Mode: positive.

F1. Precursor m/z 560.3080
67.0549(4.7) C5H7+
85.0653(67.6) C5H9O+
99.0809(56.5) C6H11O+
121.1014(8.3) C9H13+
139.1120(4.8) C9H15O+
147.1163(6.2) C11H15+
165.1280(6.7) C11H17O+
179.1430(4.7) C12H19O+
185.1325(5.4) C14H17+
201.1644(6.8) C15H21+
241.1947(5.1) C18H25+
259.2057(100.0) C18H27O+
277.2158(5.0) C18H29O2+
525.2704(38.6) C27H41O10+ loss of H2O + NH3
What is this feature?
Ion formula probably C27H46NO11+. Estimated probability 0.51. RT = 5.6 min

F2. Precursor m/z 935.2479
69.0342(2.3)
127.0391(5.4) C6H7O3+
163.0390(100.0) C9H7O3+
287.0549(63.8) C15H11O6+
307.0811(9.8) C15H15O7+
325.0917(21.9) C15H17O8+
449.1082(10.0) C21H21O11+
What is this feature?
[M+H]+ of C42H46O24; a weak lead is O=C(C=Cc1ccc(O)c(O)c1)OC1C(OC2C(Oc3c(-c4ccc(O)cc4)oc4cc(OC5OC(CO)C(O)C(O)C5O)cc(O)c4c3=O)OC(CO)C(O)C2O)OC(CO)C(O)C1O or something close to it. Likely class: Flavonoids. Estimated probability 0.53. RT = 1.9 min.
Ranked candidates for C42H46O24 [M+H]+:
O=C(C=Cc1ccc(O)c(O)c1)OC1C(OC2C(Oc3c(-c4ccc(O)cc4)oc4cc(OC5OC(CO)C(O)C(O)C5O)cc(O)c4c3=O)OC(CO)C(O)C2O)OC(CO)C(O)C1O 0.24
O=C(C=Cc1ccc(O)c(O)c1)OC1C(O)C(CO)OC(OC2C(Oc3c(-c4ccc(O)cc4)oc4cc(OC5OC(CO)C(O)C(O)C5O)cc(O)c4c3=O)OC(CO)C(O)C2O)C1O 0.06
O=C(C=Cc1ccc(O)c(O)c1)OCC1OC(OC2C(Oc3c(-c4ccc(O)cc4)oc4cc(OC5OC(CO)C(O)C(O)C5O)cc(O)c4c3=O)OC(CO)C(O)C2O)C(O)C(O)C1O 0.06
O=C(C=Cc1ccc(O)c(O)c1)OCC1OC(Oc2c(-c3ccc(O)cc3)oc3cc(OC4OC(CO)C(O)C(O)C4O)cc(O)c3c2=O)C(OC2OC(CO)C(O)C(O)C2O)C(O)C1O 0.06
not listed 0.58

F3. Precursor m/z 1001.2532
225.2058(7.6)
281.8942(5.4)
305.8249(6.6)
391.0996(20.6) C17H20NaO9+
553.1532(100.0)
607.2688(6.5)
669.2693(6.5)
747.5554(12.5)
747.6772(7.9)
839.1952(25.3)
914.9874(6.9)
946.2932(7.3)
1001.2529(57.1) precursor
Best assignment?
[M+Na]+ of C44H50O25; a weak lead is COc1cc(C=CC(=O)OC2C(OC3C(Oc4c(-c5ccc(O)cc5)oc5cc(OC6OC(CO)C(O)C(O)C6O)cc(O)c5c4=O)OC(CO)C(O)C3O)OC(CO)C(O)C2O)cc(OC)c1O or something close to it. Likely class: Flavonoids. This ion alone may not settle the call. Estimated probability 0.52. RT = 2.0 min

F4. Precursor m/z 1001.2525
111.1072(2.3)
134.9303(2.2)
137.0997(2.3)
204.1454(2.7)
207.0652(4.6) C11H11O4+
208.9415(2.9)
334.9080(2.8)
334.9429(4.7)
334.9769(4.4)
391.1004(21.0) C17H20NaO9+
447.4454(2.6)
553.1520(100.0)
839.1998(29.5) C38H40NaO20+
1001.2521(59.8) precursor
Annotation?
[M+Na]+ of C44H50O25; a weak lead is COc1cc(C=CC(=O)OCC2OC(OC3C(Oc4c(-c5ccc(O)cc5)oc5cc(OC6OC(CO)C(O)C(O)C6O)cc(O)c5c4=O)OC(CO)C(O)C3O)C(O)C(O)C2O)cc(OC)c1O or something close to it. Likely class: Flavonoids. Estimated probability 0.53. RT = 3.7 min.
Ranked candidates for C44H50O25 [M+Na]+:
COc1cc(C=CC(=O)OC2C(OC3C(Oc4c(-c5ccc(O)cc5)oc5cc(OC6OC(CO)C(O)C(O)C6O)cc(O)c5c4=O)OC(CO)C(O)C3O)OC(CO)C(O)C2O)cc(OC)c1O 0.16
COc1cc(C=CC(=O)OCC2OC(Oc3c(-c4ccc(O)cc4)oc4cc(OC5OC(CO)C(O)C(O)C5O)cc(O)c4c3=O)C(OC3OC(CO)C(O)C(O)C3O)C(O)C2O)cc(OC)c1O 0.08
COc1cc(C=CC(=O)OCC2OC(OC3C(Oc4c(-c5ccc(O)cc5)oc5cc(OC6OC(CO)C(O)C(O)C6O)cc(O)c5c4=O)OC(CO)C(O)C3O)C(O)C(O)C2O)cc(OC)c1O 0.07
COc1cc(C=CC(=O)OC2C(O)C(CO)OC(OC3C(Oc4c(-c5ccc(O)cc5)oc5cc(OC6OC(CO)C(O)C(O)C6O)cc(O)c5c4=O)OC(CO)C(O)C3O)C2O)cc(OC)c1O 0.05
not listed 0.64

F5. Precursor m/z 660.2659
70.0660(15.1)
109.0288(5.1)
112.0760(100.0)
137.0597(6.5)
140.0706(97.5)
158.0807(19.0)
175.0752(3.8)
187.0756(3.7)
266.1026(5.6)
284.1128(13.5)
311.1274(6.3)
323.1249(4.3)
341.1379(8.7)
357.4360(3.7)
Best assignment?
Formula candidates: C33H42NO13+ 0.44. Low-mass fragments fit 112.0760 C6H10NO+, 109.0288 C6H5O2+, 70.0660 C4H8N+. Commonly read as 70.0660 (proline immonium), though other structures fit. RT = 4.2 min

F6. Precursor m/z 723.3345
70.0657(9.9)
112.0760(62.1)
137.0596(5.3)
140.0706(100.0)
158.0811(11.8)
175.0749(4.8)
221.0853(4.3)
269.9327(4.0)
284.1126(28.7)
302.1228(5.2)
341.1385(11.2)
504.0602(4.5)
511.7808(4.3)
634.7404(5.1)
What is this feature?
Formula candidates: C35H51N2O14+ 0.10. Low-mass fragments fit 112.0760 C6H10NO+, 70.0657 C4H8N+. RT = 4.2 min

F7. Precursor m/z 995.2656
69.0341(2.4)
127.0391(3.5)
175.0389(7.2) C10H7O3+
207.0652(100.0) C11H11O4+
291.0856(2.3)
303.0499(54.8) C15H11O7+
351.1075(12.6) C17H19O8+
369.1177(20.7) C17H21O9+
465.1029(10.2) C21H21O12+
Best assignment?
[M+H]+ of C44H50O26; a weak lead is COc1cc(C=CC(=O)OCC2OC(OC3C(Oc4c(-c5ccc(O)c(O)c5)oc5cc(OC6OC(CO)C(O)C(O)C6O)cc(O)c5c4=O)OC(CO)C(O)C3O)C(O)C(O)C2O)cc(OC)c1O or something close to it. Likely class: Flavonoids. Estimated probability 0.53. RT = 3.6 min.
Ranked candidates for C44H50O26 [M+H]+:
COc1cc(C=CC(=O)OC2C(OC3C(Oc4c(-c5ccc(O)c(O)c5)oc5cc(OC6OC(CO)C(O)C(O)C6O)cc(O)c5c4=O)OC(CO)C(O)C3O)OC(CO)C(O)C2O)cc(OC)c1O 0.13
COc1cc(C=CC(=O)OCC2OC(OC3C(Oc4c(-c5ccc(O)c(O)c5)oc5cc(OC6OC(CO)C(O)C(O)C6O)cc(O)c5c4=O)OC(CO)C(O)C3O)C(O)C(O)C2O)cc(OC)c1O 0.07
COc1cc(C=CC(=O)OC2C(OCC3OC(Oc4cc(O)c5c(=O)c(OC6OC(CO)C(O)C(O)C6O)c(-c6ccc(O)c(O)c6)oc5c4)C(O)C(O)C3O)OC(CO)C(O)C2O)cc(OC)c1O 0.06
COc1cc(C=CC(=O)OCC2OC(OC3C(Oc4c(-c5ccc(O)c(O)c5)oc5cc(O)cc(O)c5c4=O)OC(CO)C(O)C3O)C(OC3OC(CO)C(O)C(O)C3O)C(O)C2O)cc(OC)c1O (in silico) 0.03
not listed 0.71

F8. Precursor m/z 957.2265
163.0389(4.9) C9H7O3+
181.9144(2.1)
245.1948(2.1)
334.9227(3.0)
334.9593(4.7) C2H7O19+
347.0742(22.3) C15H16NaO8+
509.1269(100.0)
536.2155(2.4)
746.3547(3.4)
795.1732(31.2) C36H36NaO19+
957.2263(67.3) precursor
Which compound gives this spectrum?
[M+Na]+ of C42H46O24; a weak lead is O=C(C=Cc1ccc(O)c(O)c1)OC1C(OC2C(Oc3c(-c4ccc(O)cc4)oc4cc(OC5OC(CO)C(O)C(O)C5O)cc(O)c4c3=O)OC(CO)C(O)C2O)OC(CO)C(O)C1O or something close to it. Likely class: Flavonoids. Estimated probability 0.53. RT = 3.5 min.
Ranked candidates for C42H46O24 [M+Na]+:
O=C(C=Cc1ccc(O)c(O)c1)OC1C(OC2C(Oc3c(-c4ccc(O)cc4)oc4cc(OC5OC(CO)C(O)C(O)C5O)cc(O)c4c3=O)OC(CO)C(O)C2O)OC(CO)C(O)C1O 0.13
O=C(C=Cc1ccc(O)c(O)c1)OCC1OC(OC2C(Oc3c(-c4ccc(O)cc4)oc4cc(OC5OC(CO)C(O)C(O)C5O)cc(O)c4c3=O)OC(CO)C(O)C2O)C(O)C(O)C1O 0.07
O=C(C=Cc1ccc(O)c(O)c1)OCC1OC(Oc2c(-c3ccc(O)cc3)oc3cc(OC4OC(CO)C(O)C(O)C4O)cc(O)c3c2=O)C(OC2OC(CO)C(O)C(O)C2O)C(O)C1O 0.05
not listed 0.75

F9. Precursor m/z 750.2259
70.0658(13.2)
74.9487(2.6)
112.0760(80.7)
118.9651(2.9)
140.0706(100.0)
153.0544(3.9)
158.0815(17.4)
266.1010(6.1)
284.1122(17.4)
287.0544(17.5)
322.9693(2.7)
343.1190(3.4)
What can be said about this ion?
Formula candidates: C34H40NO18+ 0.40. Low-mass fragments fit 158.0815 C7H12NO3+, 112.0760 C6H10NO+, 70.0658 C4H8N+. RT = 4.2 min

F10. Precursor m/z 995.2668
69.0341(2.3)
127.0392(5.3) C6H7O3+
175.0387(7.1) C10H7O3+
207.0652(100.0) C11H11O4+
291.0861(2.2)
303.0498(55.3) C15H11O7+
351.1072(11.3) C17H19O8+
369.1180(20.4) C17H21O9+
465.1030(9.2) C21H21O12+
What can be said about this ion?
[M+H]+ of C44H50O26; a weak lead is COc1cc(C=CC(=O)OCC2OC(OC3C(Oc4c(-c5ccc(O)c(O)c5)oc5cc(OC6OC(CO)C(O)C(O)C6O)cc(O)c5c4=O)OC(CO)C(O)C3O)C(O)C(O)C2O)cc(OC)c1O or something close to it. Likely class: Flavonoids. Estimated probability 0.53. RT = 1.9 min.
Ranked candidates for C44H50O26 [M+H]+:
COc1cc(C=CC(=O)OC2C(OC3C(Oc4c(-c5ccc(O)c(O)c5)oc5cc(OC6OC(CO)C(O)C(O)C6O)cc(O)c5c4=O)OC(CO)C(O)C3O)OC(CO)C(O)C2O)cc(OC)c1O 0.13
COc1cc(C=CC(=O)OCC2OC(OC3C(Oc4c(-c5ccc(O)c(O)c5)oc5cc(OC6OC(CO)C(O)C(O)C6O)cc(O)c5c4=O)OC(CO)C(O)C3O)C(O)C(O)C2O)cc(OC)c1O 0.07
COc1cc(C=CC(=O)OC2C(OCC3OC(Oc4cc(O)c5c(=O)c(OC6OC(CO)C(O)C(O)C6O)c(-c6ccc(O)c(O)c6)oc5c4)C(O)C(O)C3O)OC(CO)C(O)C2O)cc(OC)c1O 0.06
COc1cc(C=CC(=O)OCC2OC(OC3C(Oc4c(-c5ccc(O)c(O)c5)oc5cc(O)cc(O)c5c4=O)OC(CO)C(O)C3O)C(OC3OC(CO)C(O)C(O)C3O)C(O)C2O)cc(OC)c1O (in silico) 0.03
not listed 0.71

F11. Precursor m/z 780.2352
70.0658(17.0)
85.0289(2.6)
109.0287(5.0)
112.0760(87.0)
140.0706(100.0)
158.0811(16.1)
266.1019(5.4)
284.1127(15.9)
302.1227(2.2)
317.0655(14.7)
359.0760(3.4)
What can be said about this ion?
Low-mass fragments fit 112.0760 C6H10NO+, 70.0658 C4H8N+. Commonly read as 70.0658 (proline immonium), though other structures fit. RT = 4.2 min

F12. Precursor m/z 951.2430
69.0343(2.2)
127.0390(5.1) C6H7O3+
163.0389(100.0) C9H7O3+
177.0546(3.2)
287.0553(2.7)
303.0498(65.5) C15H11O7+
307.0808(11.1) C15H15O7+
325.0919(22.4) C15H17O8+
465.1041(10.2) C21H21O12+
Which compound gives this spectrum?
[M+H]+ of C42H46O25; a weak lead is O=C(C=Cc1ccc(O)c(O)c1)OCC1OC(OC2C(Oc3c(-c4ccc(O)c(O)c4)oc4cc(OC5OC(CO)C(O)C(O)C5O)cc(O)c4c3=O)OC(CO)C(O)C2O)C(O)C(O)C1O or something close to it. Likely class: Flavonoids. Estimated probability 0.53. RT = 1.9 min.
Ranked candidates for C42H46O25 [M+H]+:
O=C(C=Cc1ccc(O)c(O)c1)OCC1OC(OC2C(Oc3c(-c4ccc(O)c(O)c4)oc4cc(OC5OC(CO)C(O)C(O)C5O)cc(O)c4c3=O)OC(CO)C(O)C2O)C(O)C(O)C1O 0.08
Quercetin 3-(2-caffeoylsophoroside) 7-glucoside, O=C(C=Cc1ccc(O)c(O)c1)OC1C(OC2C(Oc3c(-c4ccc(O)c(O)c4)oc4cc(OC5OC(CO)C(O)C(O)C5O)cc(O)c4c3=O)OC(CO)C(O)C2O)OC(CO)C(O)C1O 0.08
O=C(C=Cc1ccc(O)c(O)c1)OCC1OC(Oc2c(-c3ccc(O)c(O)c3)oc3cc(OC4OC(CO)C(O)C(O)C4O)cc(O)c3c2=O)C(OC2OC(CO)C(O)C(O)C2O)C(O)C1O (in silico) 0.04
not listed 0.80

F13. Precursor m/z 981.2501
69.0342(3.4)
161.0236(4.8) C9H5O3+
193.0496(100.0) C10H9O4+
207.0641(3.2)
303.0498(67.2) C15H11O7+
334.9585(4.6) C2H7O19+
334.9960(3.5)
337.0919(13.7) C16H17O8+
355.1018(20.8) C16H19O9+
465.1006(9.8)
582.6640(2.0)
What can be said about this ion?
[M+H]+ of C43H48O26; a weak lead is COc1cc(C=CC(=O)OCC2OC(OC3C(Oc4c(-c5ccc(O)c(O)c5)oc5cc(OC6OC(CO)C(O)C(O)C6O)cc(O)c5c4=O)OC(CO)C(O)C3O)C(O)C(O)C2O)cc(O)c1O or something close to it. Likely class: Flavonoids. Estimated probability 0.52. RT = 3.3 min.
Ranked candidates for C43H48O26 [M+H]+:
COc1cc(C=CC(=O)OC2C(OC3C(Oc4c(-c5ccc(O)c(O)c5)oc5cc(OC6OC(CO)C(O)C(O)C6O)cc(O)c5c4=O)OC(CO)C(O)C3O)OC(CO)C(O)C2O)cc(O)c1O 0.06
COc1cc(C=CC(=O)OCC2OC(OC3C(Oc4c(-c5ccc(O)c(O)c5)oc5cc(OC6OC(CO)C(O)C(O)C6O)cc(O)c5c4=O)OC(CO)C(O)C3O)C(O)C(O)C2O)cc(O)c1O 0.04
not listed 0.90

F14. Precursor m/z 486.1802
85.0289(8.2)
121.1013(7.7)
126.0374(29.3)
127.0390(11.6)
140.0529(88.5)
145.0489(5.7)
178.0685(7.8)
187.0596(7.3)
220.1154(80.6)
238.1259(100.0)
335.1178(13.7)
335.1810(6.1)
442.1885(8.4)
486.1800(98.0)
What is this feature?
Formula candidates: C22H32NO9S+ 0.24. Low-mass fragments fit 121.1013 C9H13+, 85.0289 C4H5O2+. RT = 5.7 min

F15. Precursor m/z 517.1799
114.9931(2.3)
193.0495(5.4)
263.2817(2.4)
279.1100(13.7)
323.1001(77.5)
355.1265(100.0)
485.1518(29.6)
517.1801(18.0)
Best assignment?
Ion formula probably C30H27O8+. What was isolated is the M+2 isotope of that ion. RT = 4.9 min

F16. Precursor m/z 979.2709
69.0342(2.1)
127.0392(4.6) C6H7O3+
175.0392(5.3) C10H7O3+
207.0651(100.0) C11H11O4+
287.0550(58.3) C15H11O6+
291.0861(2.8)
335.1048(2.1)
351.1072(11.6) C17H19O8+
369.1175(20.8) C17H21O9+
449.1080(9.2) C21H21O11+
Identity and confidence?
[M+H]+ of C44H50O25; a weak lead is COc1cc(C=CC(=O)OC2C(OC3C(Oc4c(-c5ccc(O)cc5)oc5cc(OC6OC(CO)C(O)C(O)C6O)cc(O)c5c4=O)OC(CO)C(O)C3O)OC(CO)C(O)C2O)cc(OC)c1O or something close to it. Likely class: Flavonoids. Estimated probability 0.53. RT = 2.1 min.
Ranked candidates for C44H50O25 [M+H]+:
COc1cc(C=CC(=O)OC2C(OC3C(Oc4c(-c5ccc(O)cc5)oc5cc(OC6OC(CO)C(O)C(O)C6O)cc(O)c5c4=O)OC(CO)C(O)C3O)OC(CO)C(O)C2O)cc(OC)c1O 0.07
COc1cc(C=CC(=O)OC2C(Oc3c(-c4ccc(O)cc4)oc4cc(OC5OC(CO)C(O)C(O)C5OC5OC(CO)C(O)C(O)C5O)cc(O)c4c3=O)OC(CO)C(O)C2O)cc(OC)c1O 0.07
COc1cc(C=CC(=O)OCC2OC(OC3C(Oc4c(-c5ccc(O)cc5)oc5cc(OC6OC(CO)C(O)C(O)C6O)cc(O)c5c4=O)OC(CO)C(O)C3O)C(O)C(O)C2O)cc(OC)c1O 0.04
not listed 0.82

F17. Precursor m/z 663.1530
90.1184(5.7)
103.8679(4.7)
145.0928(5.3)
185.0418(11.2) C6H10NaO5+
310.8601(5.1)
335.0256(5.1) C11H11O12+
335.0627(14.1) C12H15O11+
338.0352(4.8)
339.0479(14.1) C16H12NaO7+
393.4567(5.0)
430.9066(5.3)
501.0996(100.0) C22H22NaO12+
526.2356(5.3)
663.1520(65.9) precursor
Which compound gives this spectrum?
Ion C28H32NaO17+, likely [M+Na]+ of C28H32O17; structure open. Likely class: Flavonoids. Estimated probability 0.95. RT = 2.6 min.
Ranked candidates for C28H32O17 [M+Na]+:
Isorhamnetin-3,7-di-O-glucoside, COc1cc(-c2oc3cc(OC4OC(CO)C(O)C(O)C4O)cc(O)c3c(=O)c2OC2OC(CO)C(O)C(O)C2O)ccc1O 0.18
COc1cc(-c2oc3cc(O)cc(O)c3c(=O)c2OC2OC(CO)C(O)C(O)C2O)ccc1OC1OC(CO)C(O)C(O)C1O 0.10
not listed 0.72

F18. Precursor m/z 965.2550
69.0342(2.6)
127.0390(4.7) C6H7O3+
161.0233(5.3) C9H5O3+
193.0495(100.0) C10H9O4+
287.0549(60.2) C15H11O6+
337.0916(11.2) C16H17O8+
355.1021(21.4) C16H19O9+
449.1076(9.4) C21H21O11+
What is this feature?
[M+H]+ of C43H48O25; a weak lead is COc1cc(C=CC(=O)OC2C(OC3C(Oc4c(-c5ccc(O)cc5)oc5cc(OC6OC(CO)C(O)C(O)C6O)cc(O)c5c4=O)OC(CO)C(O)C3O)OC(CO)C(O)C2O)cc(O)c1O or something close to it. Likely class: Flavonoids. Estimated probability 0.53. RT = 3.5 min.
Ranked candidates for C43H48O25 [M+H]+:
COc1cc(C=CC(=O)OC2C(OC3C(Oc4c(-c5ccc(O)cc5)oc5cc(OC6OC(CO)C(O)C(O)C6O)cc(O)c5c4=O)OC(CO)C(O)C3O)OC(CO)C(O)C2O)cc(O)c1O 0.11
not listed 0.89

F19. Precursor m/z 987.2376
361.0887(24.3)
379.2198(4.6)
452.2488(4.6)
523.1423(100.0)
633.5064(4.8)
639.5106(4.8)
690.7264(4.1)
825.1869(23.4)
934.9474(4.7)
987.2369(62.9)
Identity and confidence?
Ion formula probably C43H48NaO25+. RT = 3.6 min

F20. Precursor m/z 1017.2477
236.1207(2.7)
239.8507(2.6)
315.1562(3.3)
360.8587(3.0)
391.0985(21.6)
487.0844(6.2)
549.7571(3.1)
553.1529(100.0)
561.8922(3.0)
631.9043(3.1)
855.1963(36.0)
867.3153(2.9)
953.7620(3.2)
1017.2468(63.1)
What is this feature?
Ion formula probably C44H50NaO26+. RT = 3.6 min

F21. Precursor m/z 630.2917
137.0597(92.8) C8H9O2+
167.0703(100.0) C9H11O3+
277.3036(2.5)
283.0955(3.8)
303.1217(7.3) C17H19O5+
315.1219(11.8) C18H19O5+
355.3508(2.5)
435.8297(3.4)
Identity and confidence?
Ion formula probably C33H44NO11+. Estimated probability 0.73. RT = 4.7 min

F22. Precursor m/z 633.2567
140.0708(9.1) C7H10NO2+
148.0758(3.7)
243.1120(5.4) C14H15N2O2+
285.1234(100.0) C16H17N2O3+
287.1399(10.8) C16H19N2O3+
301.1182(22.7) C16H17N2O4+
303.1336(82.8) C16H19N2O4+
334.9727(5.7)
335.0149(6.7) C13H7N2O9+
385.2891(3.4)
430.1795(3.5)
474.1647(5.1) C26H24N3O6+
571.2550(4.2) C32H35N4O6+ loss of CH2O3
589.3544(4.1)
Identity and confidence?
Ion C33H37N4O9+, likely [M+H]+ of C33H36N4O9; structure open. Likely class: Tetrapyrroles and derivatives. Estimated probability 0.76. RT = 5.1 min

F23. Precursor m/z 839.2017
100.1397(4.9)
112.0768(5.8)
136.9260(6.3)
140.0705(7.1)
185.0435(7.1)
207.0654(11.5) C11H11O4+
334.9475(11.2)
334.9876(20.4)
391.1003(28.9) C17H20NaO9+
553.1526(100.0)
670.4545(6.8)
746.2844(6.7)
839.2044(35.4) precursor
What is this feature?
Ion C38H40NaO20+, likely [M+Na]+ of C38H40O20; structure open. Estimated probability 0.72. RT = 4.5 min.
Ranked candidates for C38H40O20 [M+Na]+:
COc1cc(C=CC(=O)OCC2OC(Oc3cc(O)c4c(=O)c(OC5OC(CO)C(O)C(O)C5O)c(-c5ccc(O)cc5)oc4c3)C(O)C(O)C2O)cc(OC)c1O 0.17
COc1cc(C=CC(=O)OCC2OC(Oc3c(-c4ccc(O)cc4)oc4cc(OC5OC(CO)C(O)C(O)C5O)cc(O)c4c3=O)C(O)C(O)C2O)cc(OC)c1O 0.13
COc1cc(C=CC(=O)OCC2OC(OC3C(Oc4c(-c5ccc(O)cc5)oc5cc(O)cc(O)c5c4=O)OC(CO)C(O)C3O)C(O)C(O)C2O)cc(OC)c1O 0.10
COc1cc(C=CC(=O)OCC2OC(OCC3OC(Oc4cc5c(O)cc(=O)cc-5oc4-c4ccc(O)c(O)c4)C(O)C(O)C3O)C(O)C(O)C2O)cc(OC)c1O 0.08
not listed 0.52

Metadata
Source: Brassica juncea
Mass spectrometer: Orbitrap Fusion
Setting: botanical garden, adult live plants
Material: leaf
Dataset: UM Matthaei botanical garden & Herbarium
